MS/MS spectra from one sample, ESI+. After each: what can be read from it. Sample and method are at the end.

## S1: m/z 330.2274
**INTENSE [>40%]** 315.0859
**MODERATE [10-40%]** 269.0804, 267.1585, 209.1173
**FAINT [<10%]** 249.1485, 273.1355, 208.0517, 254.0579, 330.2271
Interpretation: Ion formula C17H32NO5+; adduct and structure open. A better scan would help confirm this. Some main peaks are unassigned, so the spectrum may be mixed. Observed at 186 s.

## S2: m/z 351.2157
**INTENSE [>40%]** 351.2148 [C20H31O5+ precursor]
**MODERATE [10-40%]** 293.1718, 333.2057 [C20H29O4+ loss of H2O]
**FAINT [<10%]** 125.0958 [C8H13O+], 99.0440 [C5H7O2+], 167.1066 [C10H15O2+], 149.0961 [C10H13O+], 315.1954 [C20H27O3+ loss of 2 H2O], 195.1008 [C11H15O3+], 223.1309, 333.1673, 189.1267 [C13H17O+], 93.0697 [C7H9+], 135.0802 [C9H11O+], 107.0854 [C8H11+], 123.0803 [C8H11O+], 209.1163 [C12H17O3+], 111.0803 [C7H11O+]
Interpretation: Ion formula C20H31O5+; adduct and structure open. Observed at 191 s.

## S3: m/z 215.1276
**INTENSE [>40%]** 215.1276 [C11H19O4+ precursor]
**MODERATE [10-40%]** 97.1011 [C7H13+], 125.0959 [C8H13O+ loss of C3H6O3], 83.0855 [C6H11+]
**FAINT [<10%]** 107.0854 [C8H11+], 79.0543 [C6H7+], 81.0699 [C6H9+], 135.0802 [C9H11O+ loss of C2H8O3], 189.1119 [C9H17O4+ loss of C2H2], 93.0697 [C7H9+], 197.1168 [C11H17O3+ loss of H2O], 171.1015 [C9H15O3+ loss of C2H4O], 99.0438 [C5H7O2+], 109.1010 [C8H13+], 153.0907 [C9H13O2+ loss of C2H6O2]
Interpretation: Tentatively Ethylene azelate, O=C1CCCCCCCC(=O)OCCO1 (C11H18O4, [M+H]+). Observed at 193 s.
Chance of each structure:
- Ethylene azelate, O=C1CCCCCCCC(=O)OCCO1 as [M+H]+, p=52%
- 9-(2-hydroxyethoxy)-9-oxononanoic acid, O=C(O)CCCCCCCC(=O)OCCO as [M+H-H2O]+ (in silico), p=5%
- not listed, p=43%

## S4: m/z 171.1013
**INTENSE [>40%]** 97.1011 [C7H13+ loss of C2H2O3], 156.0934, 83.0856 [C6H11+ loss of C3H4O3], 107.0853 [C8H11+ loss of CH2O2 + H2O], 125.0961 [C8H13O+ loss of CH2O2], 143.0856
**MODERATE [10-40%]** 139.0386, 79.0543 [C6H7+ loss of C3H8O3], 81.0699 [C6H9+ loss of C3H6O3], 111.0803 [C7H11O+ loss of C2H4O2], 153.0909 [C9H13O2+ loss of H2O], 111.0441 [C6H7O2+ loss of C3H8O], 93.0698 [C7H9+ loss of C2H6O3], 128.0619, 129.0697, 99.0440 [C5H7O2+ loss of C4H8O]
**FAINT [<10%]** 89.0707, 95.0494 [C6H7O+ loss of C3H8O2]
Interpretation: C9H15O3+; most likely C9H14O3 as [M+H]+. No structure assigned. Observed at 187 s.

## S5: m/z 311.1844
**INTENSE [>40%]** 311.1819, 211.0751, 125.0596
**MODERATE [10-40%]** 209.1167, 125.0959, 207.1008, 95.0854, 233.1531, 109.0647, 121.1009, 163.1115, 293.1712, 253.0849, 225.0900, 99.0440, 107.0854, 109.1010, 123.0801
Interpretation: Likely calcium adduct ion: CaC11H31N2O5+. Observed at 191 s.

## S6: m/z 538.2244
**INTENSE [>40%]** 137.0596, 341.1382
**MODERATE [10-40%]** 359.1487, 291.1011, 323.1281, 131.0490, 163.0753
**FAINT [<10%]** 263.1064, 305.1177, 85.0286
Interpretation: By mass alone: 85.0286 C4H5O2+. Formula candidates: C30H36NO6S+, score 0.37. Observed at 194 s.

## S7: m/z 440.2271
**INTENSE [>40%]** 167.0700 [C9H11O3+]
**MODERATE [10-40%]** 193.0857 [C11H13O3+], 163.0751 [C10H11O2+]
**FAINT [<10%]** 161.0595 [C10H9O2+], 355.1538 [C21H23O5+ loss of CH11NO3], 405.1911 [C22H29O7+ loss of H2O + NH3], 181.0854 [C10H13O3+], 131.0492 [C9H7O+]
Interpretation: Tentatively 5,5'-Dimethoxysecoisolariciresinol, COc1cc(CC(CO)C(CO)Cc2cc(OC)c(O)c(OC)c2)cc(OC)c1O (C22H30O8, [M+NH4]+). Observed at 188 s.
Chance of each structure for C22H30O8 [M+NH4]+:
- 5,5'-Dimethoxysecoisolariciresinol, COc1cc(CC(CO)C(CO)Cc2cc(OC)c(O)c(OC)c2)cc(OC)c1O, p=54%
- not listed, p=46%

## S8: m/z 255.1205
**INTENSE [>40%]** 255.1201 [C11H20NaO5+ precursor]
**MODERATE [10-40%]** 237.1952, 95.0491 [C6H7O+], 209.1642, 99.0440 [C5H7O2+]
**FAINT [<10%]** 81.0701 [C6H9+], 191.1547, 121.1011 [C9H13+], 123.0804 [C8H11O+], 95.0854 [C7H11+], 135.0804 [C9H11O+], 119.0855 [C9H11+], 93.0697 [C7H9+], 197.1329, 237.1473, 125.0596 [C7H9O2+], 169.0853 [C9H13O3+ loss of C2H7NaO2], 125.0962 [C8H13O+]
Interpretation: Ion formula probably C11H20NaO5+. Another ion of the same compound would help confirm this. Observed at 194 s.

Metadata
Species named by the depositors: Homo sapiens
Acquired on: Q Exactive
Setting: house
Extract: ethanol
Material: surface swab
Project: Homechem LCMS data
Repository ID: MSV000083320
